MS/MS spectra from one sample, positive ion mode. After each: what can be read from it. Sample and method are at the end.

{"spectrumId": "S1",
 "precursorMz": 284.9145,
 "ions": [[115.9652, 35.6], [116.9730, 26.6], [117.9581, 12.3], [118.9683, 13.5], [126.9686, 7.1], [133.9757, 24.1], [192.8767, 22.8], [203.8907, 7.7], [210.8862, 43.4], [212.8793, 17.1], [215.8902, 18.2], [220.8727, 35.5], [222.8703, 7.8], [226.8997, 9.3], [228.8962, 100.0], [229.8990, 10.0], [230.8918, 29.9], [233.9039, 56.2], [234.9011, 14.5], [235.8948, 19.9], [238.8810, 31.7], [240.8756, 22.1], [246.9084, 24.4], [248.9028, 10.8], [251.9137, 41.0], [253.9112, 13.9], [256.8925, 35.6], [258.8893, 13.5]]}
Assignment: Reads as inorganic or metal-containing ion. Confidence 0.80. RT = 614 s

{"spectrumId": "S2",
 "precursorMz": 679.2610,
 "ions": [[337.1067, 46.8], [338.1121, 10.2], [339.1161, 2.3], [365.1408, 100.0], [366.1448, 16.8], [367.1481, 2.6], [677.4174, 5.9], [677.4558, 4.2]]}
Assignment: Candidate ion formulas, none certain: C33H43O15+, score 0.38. RT = 588 s

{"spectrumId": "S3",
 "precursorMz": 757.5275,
 "ions": [[115.0767, 0.6, "C6H11O2+"], [117.0918, 0.9, "C6H13O2+"], [157.1071, 0.7], [175.1352, 1.6], [233.1785, 0.7], [331.2174, 0.5], [389.2567, 1.5], [447.3009, 1.3], [505.3373, 1.3], [506.3507, 0.6], [563.3882, 1.1], [621.4265, 1.2], [679.4733, 1.1], [737.5106, 0.9], [754.5005, 1.6], [755.4860, 0.6], [757.5272, 100.0, "C42H75N2NaO6P+ (precursor)"]]}
Assignment: Ion formula probably C42H75N2NaO6P+. Another ion of the same compound would help confirm this. Confidence 0.87. RT = 565 s

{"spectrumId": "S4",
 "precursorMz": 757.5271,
 "ions": [[117.0922, 1.9, "C6H13O2+"], [175.1353, 1.5], [186.1278, 1.4], [337.1105, 0.8], [389.2489, 1.0], [447.3010, 1.4], [448.3105, 0.7], [505.3420, 3.5], [563.3820, 1.3], [621.4279, 1.9], [622.4475, 0.6], [679.4797, 0.9, "C36H69N2NaO6P+ (C6H6 lost)"], [680.4790, 0.6], [737.5239, 1.0], [753.5120, 0.8], [754.4990, 3.8], [755.4926, 2.0], [757.5286, 100.0, "C42H75N2NaO6P+ (precursor)"]]}
Assignment: Ion formula probably C42H75N2NaO6P+. Another ion of the same compound would help confirm this. Confidence 0.86. RT = 562 s

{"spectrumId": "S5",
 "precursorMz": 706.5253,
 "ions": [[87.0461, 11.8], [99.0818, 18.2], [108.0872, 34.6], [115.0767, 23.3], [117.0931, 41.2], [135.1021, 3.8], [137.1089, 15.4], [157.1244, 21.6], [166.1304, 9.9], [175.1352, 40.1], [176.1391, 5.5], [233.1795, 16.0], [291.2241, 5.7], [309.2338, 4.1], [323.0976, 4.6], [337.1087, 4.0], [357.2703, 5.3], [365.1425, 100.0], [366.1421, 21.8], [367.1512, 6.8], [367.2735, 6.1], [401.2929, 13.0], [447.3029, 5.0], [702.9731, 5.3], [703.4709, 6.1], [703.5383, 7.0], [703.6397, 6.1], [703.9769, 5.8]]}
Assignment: Ion formula probably C41H73NO6P+. Another ion of the same compound would help confirm this. RT = 551 s

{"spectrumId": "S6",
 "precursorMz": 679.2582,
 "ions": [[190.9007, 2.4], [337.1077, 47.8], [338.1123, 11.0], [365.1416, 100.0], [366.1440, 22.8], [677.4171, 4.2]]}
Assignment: Candidate ion formulas, none certain: C33H43O15+, score 0.27; C31H44NaO15+, score 0.09. RT = 596 s

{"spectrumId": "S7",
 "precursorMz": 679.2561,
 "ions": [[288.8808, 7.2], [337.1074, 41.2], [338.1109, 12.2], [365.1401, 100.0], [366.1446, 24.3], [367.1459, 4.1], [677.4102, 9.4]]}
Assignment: Candidate ion formulas, none certain: C40H39O10+, score 0.32; C33H43O15+, score 0.16. RT = 631 s

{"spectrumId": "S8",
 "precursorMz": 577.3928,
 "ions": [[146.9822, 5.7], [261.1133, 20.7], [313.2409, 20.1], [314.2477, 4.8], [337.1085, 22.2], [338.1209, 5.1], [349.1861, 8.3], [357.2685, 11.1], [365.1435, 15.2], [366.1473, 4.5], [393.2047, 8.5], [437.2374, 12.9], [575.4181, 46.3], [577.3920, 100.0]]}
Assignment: Ion formula probably C28H58NaO10+. RT = 546 s

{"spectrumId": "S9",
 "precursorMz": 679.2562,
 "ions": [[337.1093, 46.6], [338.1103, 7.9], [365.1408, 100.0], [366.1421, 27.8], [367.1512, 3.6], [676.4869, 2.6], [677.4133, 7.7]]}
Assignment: Candidate ion formulas, none certain: C33H43O15+, score 0.20; C31H44NaO15+, score 0.08. RT = 598 s

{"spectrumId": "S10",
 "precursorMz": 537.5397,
 "ions": [[208.8778, 1.5], [254.2507, 2.4], [280.8691, 2.7], [281.2985, 13.7, "C18H37N2+"], [282.2818, 100.0, "C18H36NO+"], [283.2848, 16.7], [299.3092, 22.2, "C18H39N2O+"], [300.3099, 6.1], [308.8081, 1.7], [309.8151, 1.6], [310.3117, 1.7], [318.7944, 6.1], [319.7976, 1.8], [336.8038, 16.3], [337.8107, 4.2], [354.8160, 5.7], [363.7920, 5.9], [381.8022, 16.0], [382.7997, 2.4], [408.7923, 5.8], [415.8070, 2.8], [426.8012, 15.2], [444.8073, 4.2], [453.7830, 2.5], [471.7975, 5.2], [489.8102, 6.9], [535.3289, 7.5]]}
Assignment: Tentatively N-[2-(hexadecanoylamino)ethyl]hexadecanamide, CCCCCCCCCCCCCCCC(=O)NCCNC(=O)CCCCCCCCCCCCCCC or a related isomer (C34H68N2O2, [M+H]+). Class: Fatty Acyls. Confidence 0.66. RT = 678 s.
Possible structures for C34H68N2O2 [M+H]+ (probability): N-[2-(hexadecanoylamino)ethyl]hexadecanamide, CCCCCCCCCCCCCCCC(=O)NCCNC(=O)CCCCCCCCCCCCCCC (0.66) | other (0.34)

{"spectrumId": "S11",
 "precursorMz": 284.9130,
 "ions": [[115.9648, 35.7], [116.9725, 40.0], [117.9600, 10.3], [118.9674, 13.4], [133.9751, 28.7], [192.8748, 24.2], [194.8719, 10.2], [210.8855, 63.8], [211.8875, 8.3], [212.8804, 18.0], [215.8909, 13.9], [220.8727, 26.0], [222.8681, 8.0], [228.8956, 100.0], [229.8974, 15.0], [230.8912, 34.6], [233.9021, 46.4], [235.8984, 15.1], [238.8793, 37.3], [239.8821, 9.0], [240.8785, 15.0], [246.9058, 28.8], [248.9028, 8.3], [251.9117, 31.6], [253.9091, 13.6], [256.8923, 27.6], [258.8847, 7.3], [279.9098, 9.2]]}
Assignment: Reads as inorganic or metal-containing ion. Confidence 0.80. RT = 677 s

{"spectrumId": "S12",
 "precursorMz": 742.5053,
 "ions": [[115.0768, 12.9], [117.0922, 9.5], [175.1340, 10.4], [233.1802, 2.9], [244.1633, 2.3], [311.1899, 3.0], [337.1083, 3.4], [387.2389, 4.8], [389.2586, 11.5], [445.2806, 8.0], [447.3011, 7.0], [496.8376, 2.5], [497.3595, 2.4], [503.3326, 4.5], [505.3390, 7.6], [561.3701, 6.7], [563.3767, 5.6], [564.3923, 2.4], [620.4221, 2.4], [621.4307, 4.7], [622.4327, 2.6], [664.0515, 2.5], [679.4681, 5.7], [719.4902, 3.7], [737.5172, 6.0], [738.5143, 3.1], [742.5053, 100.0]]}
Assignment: Candidate ion formulas, none certain: C40H73NO9P+, score 0.23; C47H68NO6+, score 0.10. RT = 570 s

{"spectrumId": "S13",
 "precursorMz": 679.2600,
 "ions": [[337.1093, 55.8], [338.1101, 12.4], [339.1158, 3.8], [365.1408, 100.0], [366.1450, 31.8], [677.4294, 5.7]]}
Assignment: Candidate ion formulas, none certain: C33H43O15+, score 0.36. RT = 584 s

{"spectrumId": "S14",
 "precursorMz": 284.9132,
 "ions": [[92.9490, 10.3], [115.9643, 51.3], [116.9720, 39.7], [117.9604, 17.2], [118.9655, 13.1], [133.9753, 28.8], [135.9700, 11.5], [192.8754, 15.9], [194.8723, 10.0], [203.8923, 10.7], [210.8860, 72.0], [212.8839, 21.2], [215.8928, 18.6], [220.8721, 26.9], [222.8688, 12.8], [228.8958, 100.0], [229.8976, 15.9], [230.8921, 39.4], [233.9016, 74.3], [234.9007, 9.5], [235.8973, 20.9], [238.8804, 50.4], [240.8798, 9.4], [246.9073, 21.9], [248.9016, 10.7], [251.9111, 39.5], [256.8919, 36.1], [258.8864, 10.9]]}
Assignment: Reads as inorganic or metal-containing ion. Confidence 0.80. RT = 644 s

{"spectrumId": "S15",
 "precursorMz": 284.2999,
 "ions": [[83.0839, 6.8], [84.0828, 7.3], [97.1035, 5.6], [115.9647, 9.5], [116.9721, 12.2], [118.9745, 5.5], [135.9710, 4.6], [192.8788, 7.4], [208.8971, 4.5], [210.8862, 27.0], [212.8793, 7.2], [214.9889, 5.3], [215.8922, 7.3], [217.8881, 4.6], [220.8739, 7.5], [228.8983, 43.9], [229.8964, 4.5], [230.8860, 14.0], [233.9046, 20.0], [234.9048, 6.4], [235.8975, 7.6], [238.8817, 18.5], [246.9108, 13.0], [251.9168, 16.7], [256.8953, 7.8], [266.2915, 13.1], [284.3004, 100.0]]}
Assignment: Reads as inorganic or metal-containing ion. Confidence 0.80. RT = 554 s

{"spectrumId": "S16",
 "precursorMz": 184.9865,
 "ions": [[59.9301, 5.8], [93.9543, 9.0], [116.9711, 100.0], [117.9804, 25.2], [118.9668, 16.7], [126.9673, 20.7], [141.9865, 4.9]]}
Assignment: Reads as inorganic or metal-containing ion. Confidence 0.80. RT = 708 s

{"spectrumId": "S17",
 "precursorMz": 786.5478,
 "ions": [[117.0918, 2.2, "C6H13O2+"], [157.1052, 1.3], [157.1268, 1.4], [175.1361, 2.4], [215.1523, 1.0], [233.1767, 1.0, "C12H25O4+"], [313.2054, 1.2], [331.2162, 0.7], [337.1070, 1.0], [389.2578, 0.9], [445.2658, 0.8, "C21H43NaO6P+"], [447.2956, 2.1], [505.3470, 1.1], [506.3460, 0.8], [563.3854, 1.6], [564.3821, 0.7], [621.4303, 1.5], [679.4711, 1.7], [726.5245, 0.7], [737.5078, 1.5], [786.5469, 100.0, "C44H78NNaO7P+ (precursor)"]]}
Assignment: Tentatively the lipid PC O-36:6 (C44H78NO7P, [M+Na]+). Another ion of the same compound would help confirm this. Confidence 0.58. RT = 573 s

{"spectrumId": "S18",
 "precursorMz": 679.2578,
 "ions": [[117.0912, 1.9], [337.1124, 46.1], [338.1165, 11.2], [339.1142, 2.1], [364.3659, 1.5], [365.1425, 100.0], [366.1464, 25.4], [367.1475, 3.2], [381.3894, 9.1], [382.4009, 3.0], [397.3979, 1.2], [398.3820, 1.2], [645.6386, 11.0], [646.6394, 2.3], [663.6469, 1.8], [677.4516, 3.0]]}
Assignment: Candidate ion formulas, none certain: C33H43O15+, score 0.38; C40H39O10+, score 0.10. RT = 551 s

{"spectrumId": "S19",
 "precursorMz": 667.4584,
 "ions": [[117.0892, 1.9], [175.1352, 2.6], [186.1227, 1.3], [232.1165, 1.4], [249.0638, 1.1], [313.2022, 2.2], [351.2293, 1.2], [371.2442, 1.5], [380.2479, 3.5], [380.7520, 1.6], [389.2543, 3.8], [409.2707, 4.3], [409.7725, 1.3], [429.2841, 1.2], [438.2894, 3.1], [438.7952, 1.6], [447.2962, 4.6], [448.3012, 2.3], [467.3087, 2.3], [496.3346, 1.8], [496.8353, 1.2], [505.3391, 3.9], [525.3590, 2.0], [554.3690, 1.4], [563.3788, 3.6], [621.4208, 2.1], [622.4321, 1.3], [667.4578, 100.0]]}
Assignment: Precursor loses CH3NO to 622.4321, C2H6O to 621.4208. RT = 666 s

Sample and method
Source: Homo sapiens
MS platform: maXis
Preparation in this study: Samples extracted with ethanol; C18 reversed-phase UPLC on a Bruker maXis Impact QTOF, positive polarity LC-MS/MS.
Method: C18 RP-UPLC maXis Impact positive mode
Clinical group: healthy late preterm infant
Material: skin swab
Keywords: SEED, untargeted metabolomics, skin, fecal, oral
